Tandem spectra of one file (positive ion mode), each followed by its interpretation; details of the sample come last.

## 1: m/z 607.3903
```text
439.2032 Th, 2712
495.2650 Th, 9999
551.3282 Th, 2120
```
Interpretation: Likely formula C38H55O4P ([M+H]+, ion C38H56O4P+). Class: Organic phosphoric acids and derivatives. RT 54.8 min.
Possible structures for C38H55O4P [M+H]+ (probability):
CC(C)(C)c1ccc(OP(=O)(Oc2ccc(C(C)(C)C)cc2C(C)(C)C)Oc2ccc(C(C)(C)C)cc2C(C)(C)C)cc1 (in silico): 0.16
(2-tert-butylphenyl) bis(2,4-ditert-butylphenyl) phosphate, CC(C)(C)c1ccc(OP(=O)(Oc2ccccc2C(C)(C)C)Oc2ccc(C(C)(C)C)cc2C(C)(C)C)c(C(C)(C)C)c1: 0.04
not listed: 0.80
Annotated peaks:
439.2032 = C26H32O4P+
495.2650 = C30H40O4P+
551.3282 = C34H48O4P+ (loss of C4H8)

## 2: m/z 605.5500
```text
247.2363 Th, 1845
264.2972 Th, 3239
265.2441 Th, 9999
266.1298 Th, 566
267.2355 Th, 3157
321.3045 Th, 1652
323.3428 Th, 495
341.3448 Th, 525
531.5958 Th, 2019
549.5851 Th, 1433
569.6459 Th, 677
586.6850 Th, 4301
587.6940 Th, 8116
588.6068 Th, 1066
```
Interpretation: Best ion formula, uncertain: C39H73O4+. A better scan would help confirm this. RT 55.0 min.

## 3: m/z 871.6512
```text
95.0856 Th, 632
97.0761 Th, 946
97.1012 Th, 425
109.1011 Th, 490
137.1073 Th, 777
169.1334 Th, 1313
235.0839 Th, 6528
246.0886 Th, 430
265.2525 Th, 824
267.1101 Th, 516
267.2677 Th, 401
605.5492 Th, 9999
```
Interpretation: Small ions: 137.1073 C8H13N2+, 97.0761 C5H9N2+, 95.0856 C7H11+. RT 55.1 min.

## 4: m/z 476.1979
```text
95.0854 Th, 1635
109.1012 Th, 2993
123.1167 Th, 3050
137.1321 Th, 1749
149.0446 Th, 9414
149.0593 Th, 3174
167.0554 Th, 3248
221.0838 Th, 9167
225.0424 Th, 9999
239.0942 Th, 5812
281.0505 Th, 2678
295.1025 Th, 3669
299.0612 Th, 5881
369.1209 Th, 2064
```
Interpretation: Small ions: 123.1167 C9H15+, 109.1012 C8H13+, 95.0854 C7H11+. RT 55.1 min.

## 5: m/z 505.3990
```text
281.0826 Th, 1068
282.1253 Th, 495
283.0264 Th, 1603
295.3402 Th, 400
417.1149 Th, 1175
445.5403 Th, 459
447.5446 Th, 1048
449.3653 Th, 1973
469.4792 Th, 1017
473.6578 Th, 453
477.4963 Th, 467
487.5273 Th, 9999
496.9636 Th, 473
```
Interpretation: Likely siloxane background ion. A better scan would help confirm this. RT 55.3 min.

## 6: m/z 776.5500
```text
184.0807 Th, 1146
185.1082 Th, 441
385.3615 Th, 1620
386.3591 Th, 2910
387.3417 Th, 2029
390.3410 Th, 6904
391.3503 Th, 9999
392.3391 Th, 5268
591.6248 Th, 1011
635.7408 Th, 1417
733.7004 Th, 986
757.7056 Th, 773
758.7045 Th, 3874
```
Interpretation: Best ion formula, uncertain: C45H77NO7P+. What was isolated is the M+2 isotope of that ion. RT 55.3 min.

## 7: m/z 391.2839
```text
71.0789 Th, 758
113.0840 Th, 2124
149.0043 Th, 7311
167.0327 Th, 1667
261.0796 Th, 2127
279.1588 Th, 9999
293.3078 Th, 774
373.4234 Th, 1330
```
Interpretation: Best ion formula, uncertain: C24H39O4+. A better scan would help confirm this. RT 55.4 min.

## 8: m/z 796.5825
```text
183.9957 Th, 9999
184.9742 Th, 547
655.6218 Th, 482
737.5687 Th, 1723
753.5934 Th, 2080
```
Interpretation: Likely formula C45H82NO8P ([M+H]+, ion C45H83NO8P+). Class: Glycerophospholipids. A better scan would help confirm this. RT 55.5 min.

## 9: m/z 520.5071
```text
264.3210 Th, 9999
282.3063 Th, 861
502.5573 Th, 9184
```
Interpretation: Composition C34H66NO2+; not identified further. A better scan would help confirm this. Some main peaks are unassigned, so the spectrum may be mixed. RT 55.7 min.

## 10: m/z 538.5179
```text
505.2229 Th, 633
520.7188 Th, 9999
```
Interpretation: Best ion formula, uncertain: C34H68NO3+. A better scan would help confirm this. Some main peaks are unassigned, so the spectrum may be mixed. RT 56.0 min.

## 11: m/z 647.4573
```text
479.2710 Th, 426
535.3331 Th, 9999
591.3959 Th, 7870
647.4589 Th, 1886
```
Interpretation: [M+H]+ of C42H63O3P; probably Irgafos 168, CC(C)(C)c1ccc(OP(Oc2ccc(C(C)(C)C)cc2C(C)(C)C)Oc2ccc(C(C)(C)C)cc2C(C)(C)C)c(C(C)(C)C)c1 or a near isomer. Class: Benzene and substituted derivatives. RT 56.1 min.
Possible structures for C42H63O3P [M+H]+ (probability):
Irgafos 168, CC(C)(C)c1ccc(OP(Oc2ccc(C(C)(C)C)cc2C(C)(C)C)Oc2ccc(C(C)(C)C)cc2C(C)(C)C)c(C(C)(C)C)c1: 0.41
not listed: 0.59
Annotated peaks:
479.2710 = C30H40O3P+
535.3331 = C34H48O3P+
591.3959 = C38H56O3P+ (loss of C4H8)
647.4589 = C42H64O3P+ (precursor)

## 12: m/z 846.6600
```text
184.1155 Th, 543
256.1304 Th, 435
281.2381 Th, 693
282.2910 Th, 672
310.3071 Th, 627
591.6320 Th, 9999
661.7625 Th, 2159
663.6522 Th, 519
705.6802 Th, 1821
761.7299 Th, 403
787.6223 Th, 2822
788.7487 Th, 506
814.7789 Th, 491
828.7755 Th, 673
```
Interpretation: Best ion formula, uncertain: C54H88NO6+. A better scan would help confirm this. RT 56.3 min.
Annotated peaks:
787.6223 = C52H83O5+ (loss of C2H5NO)

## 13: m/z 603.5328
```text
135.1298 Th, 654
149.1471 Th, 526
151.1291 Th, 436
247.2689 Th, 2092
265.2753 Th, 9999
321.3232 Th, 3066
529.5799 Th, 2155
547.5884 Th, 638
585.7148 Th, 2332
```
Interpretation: Composition C39H71O4+; not identified further. A better scan would help confirm this. RT 56.4 min.

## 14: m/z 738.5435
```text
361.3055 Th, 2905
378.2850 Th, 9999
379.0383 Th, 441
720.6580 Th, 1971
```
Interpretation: Best ion formula, uncertain: C42H77NO7P+. RT 56.5 min.

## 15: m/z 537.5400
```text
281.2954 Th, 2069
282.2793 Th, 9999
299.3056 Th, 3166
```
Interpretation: [M+H]+ of C34H68N2O2; probably N-[2-(hexadecanoylamino)ethyl]hexadecanamide, CCCCCCCCCCCCCCCC(=O)NCCNC(=O)CCCCCCCCCCCCCCC or a near isomer. RT 57.1 min.
Possible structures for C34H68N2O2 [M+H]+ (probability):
N-[2-(hexadecanoylamino)ethyl]hexadecanamide, CCCCCCCCCCCCCCCC(=O)NCCNC(=O)CCCCCCCCCCCCCCC: 0.71
not listed: 0.29
Annotated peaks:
281.2954 = C18H37N2+
282.2793 = C18H36NO+
299.3056 = C18H39N2O+

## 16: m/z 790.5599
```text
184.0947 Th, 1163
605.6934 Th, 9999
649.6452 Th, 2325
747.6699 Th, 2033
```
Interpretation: Best ion formula, uncertain: C42H81NO10P+. A better scan would help confirm this. Some main peaks are unassigned, so the spectrum may be mixed. RT 57.3 min.

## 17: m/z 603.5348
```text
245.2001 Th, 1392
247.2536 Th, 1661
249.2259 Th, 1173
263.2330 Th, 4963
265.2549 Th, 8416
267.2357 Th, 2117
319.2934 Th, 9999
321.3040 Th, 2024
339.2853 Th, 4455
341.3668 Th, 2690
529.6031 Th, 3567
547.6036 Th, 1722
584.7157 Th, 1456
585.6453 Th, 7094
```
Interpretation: Best ion formula, uncertain: C39H71O4+. RT 57.4 min.

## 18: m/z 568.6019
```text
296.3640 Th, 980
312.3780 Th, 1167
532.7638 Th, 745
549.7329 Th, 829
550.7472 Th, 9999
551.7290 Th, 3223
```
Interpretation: Composition C37H78NO2+; not identified further. A better scan would help confirm this. RT 57.5 min.

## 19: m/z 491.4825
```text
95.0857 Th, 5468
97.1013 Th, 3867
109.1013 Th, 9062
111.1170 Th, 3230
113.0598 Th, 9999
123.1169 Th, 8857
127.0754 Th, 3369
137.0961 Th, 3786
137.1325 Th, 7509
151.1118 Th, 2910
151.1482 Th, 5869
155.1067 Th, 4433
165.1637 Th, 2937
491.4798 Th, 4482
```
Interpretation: Likely formula C33H62O2 ([M+H]+, ion C33H63O2+). RT 57.5 min.
Possible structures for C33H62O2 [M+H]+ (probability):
CCCCCCCCCCCCCCCCCCCCCCCCCCCCC1=CC(C)OC1=O (in silico): 0.13
not listed: 0.87
Annotated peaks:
95.0857 = C7H11+
97.1013 = C7H13+
109.1013 = C8H13+
111.1170 = C8H15+
113.0598 = C6H9O2+
123.1169 = C9H15+
127.0754 = C7H11O2+
137.0961 = C9H13O+
137.1325 = C10H17+
151.1118 = C10H15O+
151.1482 = C11H19+
155.1067 = C9H15O2+
165.1637 = C12H21+
491.4798 = C33H63O2+ (precursor)

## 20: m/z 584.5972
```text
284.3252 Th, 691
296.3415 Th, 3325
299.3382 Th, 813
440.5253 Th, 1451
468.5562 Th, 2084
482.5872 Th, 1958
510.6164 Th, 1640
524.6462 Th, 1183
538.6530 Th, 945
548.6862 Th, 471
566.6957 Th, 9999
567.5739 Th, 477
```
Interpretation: Likely inorganic or metal-containing ion. A better scan would help confirm this. RT 57.6 min.

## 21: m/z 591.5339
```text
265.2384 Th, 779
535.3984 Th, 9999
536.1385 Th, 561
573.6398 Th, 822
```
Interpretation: Best ion formula, uncertain: C38H71O4+. A better scan would help confirm this. Some main peaks are unassigned, so the spectrum may be mixed. RT 57.6 min.

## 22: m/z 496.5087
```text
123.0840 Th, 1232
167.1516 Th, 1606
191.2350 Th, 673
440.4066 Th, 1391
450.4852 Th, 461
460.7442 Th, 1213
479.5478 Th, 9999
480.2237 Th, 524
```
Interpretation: Best ion formula, uncertain: C32H66NO2+. RT 57.7 min.

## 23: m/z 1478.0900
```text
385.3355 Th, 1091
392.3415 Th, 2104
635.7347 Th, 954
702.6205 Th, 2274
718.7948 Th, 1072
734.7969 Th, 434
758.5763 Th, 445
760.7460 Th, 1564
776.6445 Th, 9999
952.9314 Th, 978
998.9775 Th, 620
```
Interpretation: Best ion formula, uncertain: C82H156N2NaO14P2+. This ion alone may not settle the call. Some main peaks are unassigned, so the spectrum may be mixed. RT 57.9 min.

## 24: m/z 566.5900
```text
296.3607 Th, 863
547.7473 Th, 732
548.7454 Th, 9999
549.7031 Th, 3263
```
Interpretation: Likely inorganic or metal-containing ion. A better scan would help confirm this. RT 57.9 min.

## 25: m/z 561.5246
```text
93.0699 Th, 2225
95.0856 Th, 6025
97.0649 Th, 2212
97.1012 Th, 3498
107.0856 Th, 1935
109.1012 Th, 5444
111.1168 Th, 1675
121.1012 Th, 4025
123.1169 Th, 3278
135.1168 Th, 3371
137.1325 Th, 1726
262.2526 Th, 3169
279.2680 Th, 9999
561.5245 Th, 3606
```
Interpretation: Likely formula C37H68O3 ([M+H]+, ion C37H69O3+). RT 58.0 min.
Annotated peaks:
93.0699 = C7H9+
95.0856 = C7H11+
97.0649 = C6H9O+
97.1012 = C7H13+
107.0856 = C8H11+
109.1012 = C8H13+
111.1168 = C8H15+
121.1012 = C9H13+
123.1169 = C9H15+
135.1168 = C10H15+
137.1325 = C10H17+
279.2680 = C19H35O+
561.5245 = C37H69O3+ (precursor)

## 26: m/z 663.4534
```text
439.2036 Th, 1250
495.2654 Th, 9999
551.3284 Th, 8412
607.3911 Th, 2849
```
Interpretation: [M+H]+ of C42H63O4P; probably Tris(2,4-di-tert-butylphenyl)phosphate, CC(C)(C)c1ccc(OP(=O)(Oc2ccc(C(C)(C)C)cc2C(C)(C)C)Oc2ccc(C(C)(C)C)cc2C(C)(C)C)c(C(C)(C)C)c1 or a near isomer. Class: Organic phosphoric acids and derivatives. RT 58.2 min.
Possible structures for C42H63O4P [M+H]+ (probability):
Tris(2,4-di-tert-butylphenyl)phosphate, CC(C)(C)c1ccc(OP(=O)(Oc2ccc(C(C)(C)C)cc2C(C)(C)C)Oc2ccc(C(C)(C)C)cc2C(C)(C)C)c(C(C)(C)C)c1: 0.40
tris(3,5-ditert-butylphenyl) phosphate, CC(C)(C)c1cc(OP(=O)(Oc2cc(C(C)(C)C)cc(C(C)(C)C)c2)Oc2cc(C(C)(C)C)cc(C(C)(C)C)c2)cc(C(C)(C)C)c1: 0.04
not listed: 0.56
Annotated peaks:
439.2036 = C26H32O4P+
495.2654 = C30H40O4P+
551.3284 = C34H48O4P+
607.3911 = C38H56O4P+ (loss of C4H8)

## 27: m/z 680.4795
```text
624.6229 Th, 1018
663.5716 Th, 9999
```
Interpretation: Best ion formula, uncertain: C42H67NO4P+. This ion alone may not settle the call. Some main peaks are unassigned, so the spectrum may be mixed. RT 58.2 min.

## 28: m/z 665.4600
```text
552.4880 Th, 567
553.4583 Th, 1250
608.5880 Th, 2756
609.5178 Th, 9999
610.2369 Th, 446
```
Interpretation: Best ion formula, uncertain: C42H64O4P+. What was isolated is the M+2 isotope of that ion. RT 58.2 min.

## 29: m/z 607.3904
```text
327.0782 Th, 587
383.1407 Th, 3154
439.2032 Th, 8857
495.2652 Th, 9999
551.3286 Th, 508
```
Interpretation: Likely formula C38H55O4P ([M+H]+, ion C38H56O4P+). Class: Organic phosphoric acids and derivatives. RT 58.2 min.
Possible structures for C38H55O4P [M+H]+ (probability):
CC(C)(C)c1ccc(OP(=O)(Oc2ccc(C(C)(C)C)cc2C(C)(C)C)Oc2ccc(C(C)(C)C)cc2C(C)(C)C)cc1 (in silico): 0.16
(2-tert-butylphenyl) bis(2,4-ditert-butylphenyl) phosphate, CC(C)(C)c1ccc(OP(=O)(Oc2ccccc2C(C)(C)C)Oc2ccc(C(C)(C)C)cc2C(C)(C)C)c(C(C)(C)C)c1: 0.04
not listed: 0.80
Annotated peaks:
383.1407 = C22H24O4P+
439.2032 = C26H32O4P+
495.2652 = C30H40O4P+
551.3286 = C34H48O4P+ (loss of C4H8)

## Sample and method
Species: Homo sapiens
Instrument: LTQ Orbitrap Velos
Material: primary lung fibroblasts
Treatment: icMERS-CoV infection
Method: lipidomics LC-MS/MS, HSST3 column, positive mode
Time: 12 h
Data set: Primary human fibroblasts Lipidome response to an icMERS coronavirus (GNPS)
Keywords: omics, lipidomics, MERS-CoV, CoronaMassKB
